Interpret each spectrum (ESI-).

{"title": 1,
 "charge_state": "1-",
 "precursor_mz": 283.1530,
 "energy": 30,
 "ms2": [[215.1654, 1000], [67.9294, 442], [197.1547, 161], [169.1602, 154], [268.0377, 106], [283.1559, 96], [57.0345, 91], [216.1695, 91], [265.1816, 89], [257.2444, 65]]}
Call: Formula: undetermined. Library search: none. RT = 12.5 min

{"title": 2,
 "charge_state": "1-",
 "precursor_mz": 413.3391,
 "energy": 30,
 "ms2": [[145.0983, 1000, "C6H13N2O2-"], [413.3387, 572, "precursor"], [187.1090, 302, "C8H15N2O3-"], [143.1193, 53, "C7H15N2O-"], [225.1867, 33]]}
Call: Likely CCCCCCCCCCCCCCC(O)CC(=O)NC(CCCCN)C(=O)O or a close isomer (C23H46N2O4, [M-H]-). Likely class: Carboxylic acids and derivatives. (p = 0.84). RT = 12.5 min.
Chance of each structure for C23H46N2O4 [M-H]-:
CCCCCCCCCCCCCCC(O)CC(=O)NC(CCCCN)C(=O)O 84%
not listed 16%

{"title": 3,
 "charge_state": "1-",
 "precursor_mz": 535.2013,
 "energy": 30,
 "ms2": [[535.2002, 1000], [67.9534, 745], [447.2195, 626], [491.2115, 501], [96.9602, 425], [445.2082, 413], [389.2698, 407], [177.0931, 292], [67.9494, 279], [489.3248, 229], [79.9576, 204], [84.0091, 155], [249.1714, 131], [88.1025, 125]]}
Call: Mass differences fit CO2 to 491.2115. Formula: undetermined. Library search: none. The spectrum may be mixed. RT = 12.5 min

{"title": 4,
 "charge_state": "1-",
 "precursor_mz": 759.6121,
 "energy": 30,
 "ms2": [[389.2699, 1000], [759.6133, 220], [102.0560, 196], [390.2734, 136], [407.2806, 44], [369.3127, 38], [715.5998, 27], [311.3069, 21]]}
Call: Candidate ion formulas, none certain: C42H83N2O9-, score 0.50. Top candidate: [M+CH3COO]- of C40H80N2O7. If C42H83N2O9-: peaks explained: 407.2806 C24H39O5-, 389.2699 C24H37O4-, 102.0560 C4H8NO2-. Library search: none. RT = 12.6 min

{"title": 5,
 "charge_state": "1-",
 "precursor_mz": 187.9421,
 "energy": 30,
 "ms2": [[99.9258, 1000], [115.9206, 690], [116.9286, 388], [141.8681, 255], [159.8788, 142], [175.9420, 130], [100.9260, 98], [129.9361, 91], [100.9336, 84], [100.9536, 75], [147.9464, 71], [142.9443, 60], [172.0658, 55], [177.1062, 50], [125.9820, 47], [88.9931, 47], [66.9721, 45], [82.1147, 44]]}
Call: Likely inorganic or metal-containing ion. (p = 0.80). RT = 12.6 min

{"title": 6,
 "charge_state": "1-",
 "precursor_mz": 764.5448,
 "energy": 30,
 "ms2": [[374.2453, 1000, "C23H34O4-•"], [389.2703, 463, "C24H37O4-"], [67.9750, 290], [375.2500, 100], [390.2732, 56], [357.2666, 43], [295.9257, 43], [127.8495, 42], [328.2357, 37]]}
Call: Tentatively PE-NMe(16:0/16:0), CCCCCCCCCCCCCCCC(=O)OCC(COP(=O)(O)OCCNC)OC(=O)CCCCCCCCCCCCCCC or a related isomer (C38H76NO8P, [M+CH3COO]-). (p = 0.63). RT = 12.6 min

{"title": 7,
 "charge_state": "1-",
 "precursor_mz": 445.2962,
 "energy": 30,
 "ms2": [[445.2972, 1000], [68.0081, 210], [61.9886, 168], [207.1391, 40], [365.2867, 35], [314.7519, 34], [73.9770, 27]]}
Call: Tentative composition C27H41O5-. A better scan would help confirm this. RT = 12.6 min

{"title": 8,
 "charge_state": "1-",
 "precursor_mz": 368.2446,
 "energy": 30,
 "ms2": [[84.0091, 1000, "C3H2NO2-"], [176.8786, 106], [188.0645, 95], [82.8873, 86], [52.9758, 85]]}
Call: Tentative composition C20H34NO5-. (p = 0.80). RT = 12.7 min

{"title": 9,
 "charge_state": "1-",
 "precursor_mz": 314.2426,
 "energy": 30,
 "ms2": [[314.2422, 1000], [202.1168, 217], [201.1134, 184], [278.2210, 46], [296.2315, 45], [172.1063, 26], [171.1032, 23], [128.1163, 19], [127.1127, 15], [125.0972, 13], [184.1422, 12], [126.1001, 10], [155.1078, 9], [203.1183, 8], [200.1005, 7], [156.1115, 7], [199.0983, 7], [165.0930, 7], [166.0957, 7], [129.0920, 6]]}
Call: Tentative composition C18H33O4-. What was isolated is the M+1 isotope of that ion. RT = 12.8 min

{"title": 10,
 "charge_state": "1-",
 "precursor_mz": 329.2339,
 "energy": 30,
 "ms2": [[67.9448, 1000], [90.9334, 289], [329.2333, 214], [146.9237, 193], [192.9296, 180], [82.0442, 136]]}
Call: Tentative composition C18H33O5-. Another ion of the same compound would help confirm this. Some main peaks are unassigned, so the spectrum may be mixed. RT = 12.8 min

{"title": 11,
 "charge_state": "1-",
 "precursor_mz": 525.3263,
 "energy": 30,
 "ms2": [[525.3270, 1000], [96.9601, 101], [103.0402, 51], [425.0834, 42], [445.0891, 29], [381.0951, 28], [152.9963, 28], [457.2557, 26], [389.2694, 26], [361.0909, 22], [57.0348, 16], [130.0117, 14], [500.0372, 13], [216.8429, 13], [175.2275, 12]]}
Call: Tentative composition C29H49O6S-. RT = 12.8 min

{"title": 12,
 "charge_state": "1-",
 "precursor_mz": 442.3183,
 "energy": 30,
 "ms2": [[253.2172, 1000, "C16H29O2-"], [413.6562, 105], [144.1030, 98, "C7H14NO2-"], [302.9514, 96], [75.8879, 85]]}
Call: Tentative composition C24H44NO6-. (p = 0.86). RT = 12.9 min

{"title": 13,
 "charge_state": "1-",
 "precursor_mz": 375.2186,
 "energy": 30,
 "ms2": [[375.2186, 1000, "precursor"], [249.1499, 340, "C15H21O3-"], [219.1396, 250, "C14H19O2-"], [360.1604, 34], [343.1571, 31], [219.0661, 31, "C12H11O4-"], [185.9499, 30], [295.2072, 27, "C21H27O-"], [271.2069, 26, "C19H27O-"], [243.2177, 22], [234.9662, 21], [228.9745, 20], [66.0561, 18]]}
Call: Ion C22H31O5-, likely [M-H]- of C22H32O5; structure open. (p = 0.80). RT = 13.0 min.
Chance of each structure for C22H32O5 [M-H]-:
Cc1ccc(CCC(O)C=CC2CCC(O)C2CC=CCCCC(=O)O)o1 5%
17-hydroxy-E4-neuroprostane, CCC=CCC(O)C=CC1C(O)CC(=O)C1CC=CCC=CCCC(=O)O 4%
not listed 91%

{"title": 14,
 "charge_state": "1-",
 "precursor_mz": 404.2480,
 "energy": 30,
 "ms2": [[404.2477, 1000, "precursor"], [79.9574, 56], [106.9808, 37, "C2H3O3S-"], [124.0076, 31, "C2H6NO3S-"], [80.9651, 23, "HO3S-"], [270.1754, 8], [61.9882, 7], [185.1850, 6], [128.0297, 6], [145.1811, 5], [163.8745, 5]]}
Call: Tentative composition C20H38NO5S-. (p = 0.74). RT = 13.0 min

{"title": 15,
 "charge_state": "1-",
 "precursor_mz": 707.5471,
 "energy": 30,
 "ms2": [[315.2542, 1000, "C18H35O4-"], [316.2581, 101], [297.2446, 42], [313.2384, 21]]}
Call: Tentative composition C42H75O8-. (p = 0.62). RT = 13.1 min

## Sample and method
Acquired on: Thermo Scientific Q Exactive Plus
MassIVE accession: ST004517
